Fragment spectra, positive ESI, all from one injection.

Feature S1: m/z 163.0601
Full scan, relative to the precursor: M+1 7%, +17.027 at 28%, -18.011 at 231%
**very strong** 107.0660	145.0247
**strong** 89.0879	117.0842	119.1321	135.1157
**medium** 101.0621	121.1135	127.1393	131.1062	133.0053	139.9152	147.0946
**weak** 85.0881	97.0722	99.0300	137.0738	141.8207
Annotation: Best ion formula, uncertain: C6H11O5+. This ion alone may not settle the call. Much of the strong signal is not assigned to this ion. It comes off at 7.6 min. CE 35.

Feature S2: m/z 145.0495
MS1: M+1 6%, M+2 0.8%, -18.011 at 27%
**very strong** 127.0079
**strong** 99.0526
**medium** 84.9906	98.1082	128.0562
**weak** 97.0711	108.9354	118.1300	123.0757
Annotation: Best ion formula, uncertain: C6H9O4+. This scan alone may not settle the call. Much of the strong signal is not assigned to this ion. It comes off at 7.6 min. CE 35.

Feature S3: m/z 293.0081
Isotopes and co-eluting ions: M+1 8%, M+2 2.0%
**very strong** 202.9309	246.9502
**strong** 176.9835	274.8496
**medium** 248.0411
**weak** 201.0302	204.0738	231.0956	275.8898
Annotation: Likely inorganic or metal-containing ion. Estimated probability 0.80. It comes off at 7.6 min. CE 35.

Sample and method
Listed for the study as a whole: Jatropha curcas, blank sample
MS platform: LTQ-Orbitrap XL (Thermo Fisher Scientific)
Run details: dev stage: stage 2; isolate: KDRI2022_SE15_JC0002; tissue: fruit
Project: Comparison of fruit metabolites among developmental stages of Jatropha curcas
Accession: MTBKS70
